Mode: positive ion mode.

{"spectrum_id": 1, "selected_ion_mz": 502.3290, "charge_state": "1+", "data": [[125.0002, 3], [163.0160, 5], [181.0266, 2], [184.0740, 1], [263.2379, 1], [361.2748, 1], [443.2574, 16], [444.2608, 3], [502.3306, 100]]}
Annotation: Best ion formula, uncertain: C26H49NO6P+. (p = 0.88). Retention 6.9 min.
Fragment ions: m/z 125.0002 C2H6O4P+; m/z 163.0160 C5H8O4P+; m/z 181.0266 C5H10O5P+; m/z 184.0740 C5H15NO4P+; m/z 361.2748 C23H37O3+; m/z 443.2574 C23H40O6P+ loss of C3H9N; m/z 502.3306 C26H49NO6P+ (precursor)

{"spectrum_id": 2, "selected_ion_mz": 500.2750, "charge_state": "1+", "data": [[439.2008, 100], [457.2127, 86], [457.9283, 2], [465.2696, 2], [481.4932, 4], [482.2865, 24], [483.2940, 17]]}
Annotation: Ion formula C23H44NNaO7P+; adduct and structure open. A better scan would help confirm this. Some main peaks are unassigned, so the spectrum may be mixed. Retention 7.1 min.

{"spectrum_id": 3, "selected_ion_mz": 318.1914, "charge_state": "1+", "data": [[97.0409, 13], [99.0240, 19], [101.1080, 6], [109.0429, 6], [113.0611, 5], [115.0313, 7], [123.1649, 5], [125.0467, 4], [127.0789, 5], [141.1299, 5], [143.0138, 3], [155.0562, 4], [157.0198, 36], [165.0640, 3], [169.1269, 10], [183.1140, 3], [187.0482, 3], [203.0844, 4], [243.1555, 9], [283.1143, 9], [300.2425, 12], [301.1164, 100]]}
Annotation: Ion formula C15H28NO6+; adduct and structure open. A better scan would help confirm this. Some main peaks are unassigned, so the spectrum may be mixed. Retention 6.4 min.

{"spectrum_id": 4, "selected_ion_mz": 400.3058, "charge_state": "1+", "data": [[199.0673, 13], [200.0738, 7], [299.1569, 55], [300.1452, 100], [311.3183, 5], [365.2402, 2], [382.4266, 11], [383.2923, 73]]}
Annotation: Best ion formula, uncertain: C22H42NO5+. A better scan would help confirm this. Some main peaks are unassigned, so the spectrum may be mixed. Retention 6.4 min.

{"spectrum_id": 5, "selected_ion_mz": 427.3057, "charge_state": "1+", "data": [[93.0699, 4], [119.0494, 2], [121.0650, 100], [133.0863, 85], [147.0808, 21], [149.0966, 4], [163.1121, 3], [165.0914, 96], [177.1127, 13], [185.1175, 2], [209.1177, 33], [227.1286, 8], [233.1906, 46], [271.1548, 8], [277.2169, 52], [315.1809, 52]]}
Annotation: Tentatively CC(C)(C)CC(C)(C)c1ccc(OCCOCCOCCOCCOCCO)cc1 (C24H42O6, [M+H]+). (p = 0.69). Retention 6.2 min.
Fragment ions: m/z 93.0699 C7H9+; m/z 121.0650 C8H9O+; m/z 147.0808 C10H11O+; m/z 165.0914 C10H13O2+; m/z 209.1177 C12H17O3+; m/z 227.1286 C12H19O4+; m/z 233.1906 C16H25O+; m/z 271.1548 C14H23O5+; m/z 277.2169 C18H29O2+; m/z 315.1809 C16H27O6+
Chance of each structure for C24H42O6 [M+H]+: 69% CC(C)(C)CC(C)(C)c1ccc(OCCOCCOCCOCCOCCO)cc1; 4% CCCCCC(C)(C)c1ccc(OCCOCCOCCOCCOCCO)cc1; 27% not listed

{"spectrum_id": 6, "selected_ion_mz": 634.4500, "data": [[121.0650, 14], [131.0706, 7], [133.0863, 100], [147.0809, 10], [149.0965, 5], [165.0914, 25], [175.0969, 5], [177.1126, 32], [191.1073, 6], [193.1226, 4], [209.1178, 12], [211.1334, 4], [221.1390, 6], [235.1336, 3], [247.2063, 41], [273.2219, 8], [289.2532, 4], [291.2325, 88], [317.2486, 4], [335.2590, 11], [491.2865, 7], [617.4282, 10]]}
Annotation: Tentatively Nonoxynol-9, CCCCCCCCCc1ccc(OCCOCCOCCOCCOCCOCCOCCOCCOCCO)cc1 (C33H60O10, [M+NH4]+). Class: Phenol ethers. (p = 0.52). Retention 6.5 min.
Fragment ions: m/z 121.0650 C8H9O+; m/z 131.0706 C6H11O3+; m/z 133.0863 C6H13O3+; m/z 147.0809 C10H11O+; m/z 149.0965 C10H13O+; m/z 165.0914 C10H13O2+; m/z 175.0969 C8H15O4+; m/z 177.1126 C8H17O4+; m/z 191.1073 C12H15O2+; m/z 209.1178 C12H17O3+; m/z 221.1390 C10H21O5+; m/z 247.2063 C17H27O+; m/z 273.2219 C19H29O+; m/z 291.2325 C19H31O2+; m/z 335.2590 C21H35O3+; m/z 491.2865 C24H43O10+; m/z 617.4282 C33H61O10+ loss of NH3
Chance of each structure for C33H60O10 [M+NH4]+: 52% Nonoxynol-9, CCCCCCCCCc1ccc(OCCOCCOCCOCCOCCOCCOCCOCCOCCO)cc1; 7% CCC(C)CCC(CC)c1ccc(OCCOCCOCCOCCOCCOCCOCCOCCOCCO)cc1; 6% CCC(C)CC(C)(CC)c1ccc(OCCOCCOCCOCCOCCOCCOCCOCCOCCO)cc1; 5% CCCCCCC(C)(C)c1ccc(OCCOCCOCCOCCOCCOCCOCCOCCOCCO)cc1; 30% not listed

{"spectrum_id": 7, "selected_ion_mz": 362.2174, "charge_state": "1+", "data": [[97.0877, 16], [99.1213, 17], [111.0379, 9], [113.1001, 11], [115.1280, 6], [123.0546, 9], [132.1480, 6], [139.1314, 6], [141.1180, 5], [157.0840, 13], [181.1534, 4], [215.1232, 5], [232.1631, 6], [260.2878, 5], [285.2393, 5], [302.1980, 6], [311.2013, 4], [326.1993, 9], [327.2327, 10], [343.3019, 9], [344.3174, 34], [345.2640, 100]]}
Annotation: Ion formula C17H32NO7+; adduct and structure open. A better scan would help confirm this. Retention 6.2 min.

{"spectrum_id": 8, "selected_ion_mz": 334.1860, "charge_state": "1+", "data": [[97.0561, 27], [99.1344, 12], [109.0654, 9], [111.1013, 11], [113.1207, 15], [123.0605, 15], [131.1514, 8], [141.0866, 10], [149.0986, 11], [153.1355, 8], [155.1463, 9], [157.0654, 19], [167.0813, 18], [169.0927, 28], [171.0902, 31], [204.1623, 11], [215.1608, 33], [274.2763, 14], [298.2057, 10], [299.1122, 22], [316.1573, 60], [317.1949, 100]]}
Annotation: Ion formula C15H28NO7+; adduct and structure open. A better scan would help confirm this. Retention 6.8 min.

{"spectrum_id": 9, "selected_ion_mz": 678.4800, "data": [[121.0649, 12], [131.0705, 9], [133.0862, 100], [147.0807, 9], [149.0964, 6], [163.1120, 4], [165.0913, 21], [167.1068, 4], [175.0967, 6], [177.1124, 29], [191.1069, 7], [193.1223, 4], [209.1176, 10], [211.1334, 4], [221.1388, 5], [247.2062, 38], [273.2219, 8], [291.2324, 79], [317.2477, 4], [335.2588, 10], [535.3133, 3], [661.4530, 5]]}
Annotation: Tentatively CCCCCCCCCc1ccc(OCCOCCOCCOCCOCCOCCOCCOCCOCCOCCO)cc1 or a related isomer (C35H64O11, [M+NH4]+). (p = 0.53). Retention 6.5 min.
Fragment ions: m/z 121.0649 C8H9O+; m/z 131.0705 C6H11O3+; m/z 133.0862 C6H13O3+; m/z 147.0807 C10H11O+; m/z 149.0964 C10H13O+; m/z 165.0913 C10H13O2+; m/z 175.0967 C8H15O4+; m/z 177.1124 C8H17O4+; m/z 191.1069 C12H15O2+; m/z 209.1176 C12H17O3+; m/z 221.1388 C10H21O5+; m/z 247.2062 C17H27O+; m/z 273.2219 C19H29O+; m/z 291.2324 C19H31O2+; m/z 335.2588 C21H35O3+; m/z 661.4530 C35H65O11+ loss of NH3
Chance of each structure for C35H64O11 [M+NH4]+: 34% CCCCCCCCCc1ccc(OCCOCCOCCOCCOCCOCCOCCOCCOCCOCCO)cc1; 6% CC(C)CC(C)CC(C)c1ccc(OCCOCCOCCOCCOCCOCCOCCOCCOCCOCCO)cc1; 6% CCC(C)CCC(CC)c1ccc(OCCOCCOCCOCCOCCOCCOCCOCCOCCOCCO)cc1; 4% CCCCCCC(C)(C)c1ccc(OCCOCCOCCOCCOCCOCCOCCOCCOCCOCCO)cc1; 3% CC(C)CCCCCCc1ccc(OCCOCCOCCOCCOCCOCCOCCOCCOCCOCCO)cc1; 47% not listed

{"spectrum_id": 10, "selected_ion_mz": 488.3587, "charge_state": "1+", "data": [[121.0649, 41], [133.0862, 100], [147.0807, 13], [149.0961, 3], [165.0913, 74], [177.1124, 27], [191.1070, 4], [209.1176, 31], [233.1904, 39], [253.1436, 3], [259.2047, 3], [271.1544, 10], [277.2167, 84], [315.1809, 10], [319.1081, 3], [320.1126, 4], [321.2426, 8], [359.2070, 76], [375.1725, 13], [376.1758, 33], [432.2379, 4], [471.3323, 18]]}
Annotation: Likely CC(C)(C)CC(C)(C)c1ccc(OCCOCCOCCOCCOCCOCCO)cc1 (C26H46O7, [M+NH4]+). (p = 0.73). Retention 6.2 min.
Fragment ions: m/z 121.0649 C8H9O+; m/z 147.0807 C10H11O+; m/z 165.0913 C10H13O2+; m/z 191.1070 C12H15O2+; m/z 209.1176 C12H17O3+; m/z 233.1904 C16H25O+; m/z 271.1544 C14H23O5+; m/z 315.1809 C16H27O6+; m/z 359.2070 C18H31O7+; m/z 471.3323 C26H47O7+ loss of NH3
Chance of each structure for C26H46O7 [M+NH4]+: 73% CC(C)(C)CC(C)(C)c1ccc(OCCOCCOCCOCCOCCOCCO)cc1; 27% not listed

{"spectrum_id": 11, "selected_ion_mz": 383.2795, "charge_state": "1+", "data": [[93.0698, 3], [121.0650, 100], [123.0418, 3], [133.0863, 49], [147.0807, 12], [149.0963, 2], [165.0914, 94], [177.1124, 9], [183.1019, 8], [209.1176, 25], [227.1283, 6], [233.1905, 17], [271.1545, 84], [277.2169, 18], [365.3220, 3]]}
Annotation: Likely Triton X-45(n=4), CC(C)(C)CC(C)(C)c1ccc(OCCOCCOCCOCCO)cc1 (C22H38O5, [M+H]+). (p = 0.75). Retention 6.3 min.
Fragment ions: m/z 121.0650 C8H9O+; m/z 147.0807 C10H11O+; m/z 165.0914 C10H13O2+; m/z 183.1019 C10H15O3+; m/z 209.1176 C12H17O3+; m/z 227.1283 C12H19O4+; m/z 233.1905 C16H25O+; m/z 271.1545 C14H23O5+; m/z 277.2169 C18H29O2+
Chance of each structure for C22H38O5 [M+H]+: 75% Triton X-45(n=4), CC(C)(C)CC(C)(C)c1ccc(OCCOCCOCCOCCO)cc1; 25% not listed

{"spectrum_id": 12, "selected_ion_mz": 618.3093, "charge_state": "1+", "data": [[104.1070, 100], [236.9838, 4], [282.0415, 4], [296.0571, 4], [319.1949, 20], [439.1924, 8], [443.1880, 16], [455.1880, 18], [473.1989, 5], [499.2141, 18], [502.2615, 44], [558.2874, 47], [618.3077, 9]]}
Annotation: Neutral losses: C2H4O2 to 558.2874. Small ions: 104.1070 C5H14NO+. Possible markers: 104.1070 (choline). Formula candidates: C33H48NO8S+ 0.12. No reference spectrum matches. Retention 7.0 min.

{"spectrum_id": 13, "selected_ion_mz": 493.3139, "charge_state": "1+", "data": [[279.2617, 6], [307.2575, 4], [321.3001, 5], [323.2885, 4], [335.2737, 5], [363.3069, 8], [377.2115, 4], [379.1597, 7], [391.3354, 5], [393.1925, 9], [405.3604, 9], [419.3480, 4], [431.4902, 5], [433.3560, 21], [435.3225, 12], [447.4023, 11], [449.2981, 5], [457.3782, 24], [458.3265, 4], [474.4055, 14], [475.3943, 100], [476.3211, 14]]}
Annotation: Ion formula C26H46NaO7+; adduct and structure open. This ion alone may not settle the call. Retention 6.2 min.

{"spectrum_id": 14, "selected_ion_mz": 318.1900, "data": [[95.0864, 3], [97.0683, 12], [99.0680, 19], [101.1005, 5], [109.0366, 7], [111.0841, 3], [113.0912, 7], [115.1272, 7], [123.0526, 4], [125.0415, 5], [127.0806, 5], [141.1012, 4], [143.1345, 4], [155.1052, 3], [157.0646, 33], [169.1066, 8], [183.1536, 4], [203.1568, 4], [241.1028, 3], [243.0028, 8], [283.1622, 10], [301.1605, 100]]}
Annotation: Ion formula C15H28NO6+; adduct and structure open. A better scan would help confirm this. Retention 7.2 min.

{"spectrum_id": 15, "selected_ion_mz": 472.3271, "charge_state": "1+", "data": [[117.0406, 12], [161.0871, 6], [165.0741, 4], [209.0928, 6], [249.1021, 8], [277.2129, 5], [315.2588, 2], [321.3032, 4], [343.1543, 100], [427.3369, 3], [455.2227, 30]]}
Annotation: Ion formula C25H46NO7+; adduct and structure open. A better scan would help confirm this. Some main peaks are unassigned, so the spectrum may be mixed. Retention 6.5 min.

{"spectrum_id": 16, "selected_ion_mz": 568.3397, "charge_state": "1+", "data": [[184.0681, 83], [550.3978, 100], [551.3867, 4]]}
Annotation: Ion formula C30H51NO7P+; adduct and structure open. A better scan would help confirm this. Some main peaks are unassigned, so the spectrum may be mixed. Retention 6.4 min.

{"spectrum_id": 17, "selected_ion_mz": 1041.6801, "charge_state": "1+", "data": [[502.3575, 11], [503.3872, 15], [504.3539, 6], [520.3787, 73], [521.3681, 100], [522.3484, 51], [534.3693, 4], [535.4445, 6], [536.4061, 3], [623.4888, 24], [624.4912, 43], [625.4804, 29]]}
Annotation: Best ion formula, uncertain: C52H101N2O14P2+. What was isolated is the M+2 isotope of that ion. Retention 6.9 min.

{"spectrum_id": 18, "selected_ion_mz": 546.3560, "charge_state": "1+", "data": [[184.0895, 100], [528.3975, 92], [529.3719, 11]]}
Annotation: Ion formula C28H53NO7P+; adduct and structure open. A better scan would help confirm this. Some main peaks are unassigned, so the spectrum may be mixed. Retention 7.1 min.

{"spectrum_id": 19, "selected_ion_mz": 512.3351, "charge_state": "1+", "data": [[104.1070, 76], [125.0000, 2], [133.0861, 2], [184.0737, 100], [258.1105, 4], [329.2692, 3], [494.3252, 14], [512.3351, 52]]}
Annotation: A weak lead: LPC 16:0;O, C24H50NO8P, [M+H]+. (p = 0.97). Retention 6.7 min.
Fragment ions: m/z 104.1070 C5H14NO+; m/z 184.0737 C5H15NO4P+; m/z 258.1105 C8H21NO6P+; m/z 494.3252 C24H49NO7P+ loss of H2O; m/z 512.3351 C24H51NO8P+ (precursor)

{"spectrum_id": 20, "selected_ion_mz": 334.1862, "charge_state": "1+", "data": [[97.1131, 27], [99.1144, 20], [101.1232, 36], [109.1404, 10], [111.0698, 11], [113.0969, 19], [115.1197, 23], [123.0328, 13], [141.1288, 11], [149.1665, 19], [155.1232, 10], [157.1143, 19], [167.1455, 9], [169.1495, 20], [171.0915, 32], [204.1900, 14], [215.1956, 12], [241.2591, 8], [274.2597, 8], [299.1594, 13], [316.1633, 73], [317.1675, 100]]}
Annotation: Ion formula C15H28NO7+; adduct and structure open. A better scan would help confirm this. Some main peaks are unassigned, so the spectrum may be mixed. Retention 6.3 min.

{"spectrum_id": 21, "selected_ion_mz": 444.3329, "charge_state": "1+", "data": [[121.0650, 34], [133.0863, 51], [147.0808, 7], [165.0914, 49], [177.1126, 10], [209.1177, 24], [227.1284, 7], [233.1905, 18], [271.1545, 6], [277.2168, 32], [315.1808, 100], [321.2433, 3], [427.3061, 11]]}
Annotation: Likely CC(C)(C)CC(C)(C)c1ccc(OCCOCCOCCOCCOCCO)cc1 (C24H42O6, [M+NH4]+). (p = 0.71). Retention 6.1 min.
Fragment ions: m/z 121.0650 C8H9O+; m/z 147.0808 C10H11O+; m/z 165.0914 C10H13O2+; m/z 209.1177 C12H17O3+; m/z 227.1284 C12H19O4+; m/z 233.1905 C16H25O+; m/z 271.1545 C14H23O5+; m/z 315.1808 C16H27O6+; m/z 427.3061 C24H43O6+ loss of NH3
Chance of each structure for C24H42O6 [M+NH4]+: 71% CC(C)(C)CC(C)(C)c1ccc(OCCOCCOCCOCCOCCO)cc1; 4% CCCCCC(C)(C)c1ccc(OCCOCCOCCOCCOCCO)cc1; 25% not listed

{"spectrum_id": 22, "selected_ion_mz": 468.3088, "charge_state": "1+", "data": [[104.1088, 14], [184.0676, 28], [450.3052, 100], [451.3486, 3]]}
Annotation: Ion formula C22H47NO7P+; adduct and structure open. Retention 6.2 min.

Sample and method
Mass spectrometer: LTQ Velos ETD
Study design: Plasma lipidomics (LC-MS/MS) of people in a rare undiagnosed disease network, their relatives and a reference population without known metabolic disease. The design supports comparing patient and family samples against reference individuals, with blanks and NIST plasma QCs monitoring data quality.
Method: LC-MS/MS lipidomics positive mode
Run type: pooled QC
Data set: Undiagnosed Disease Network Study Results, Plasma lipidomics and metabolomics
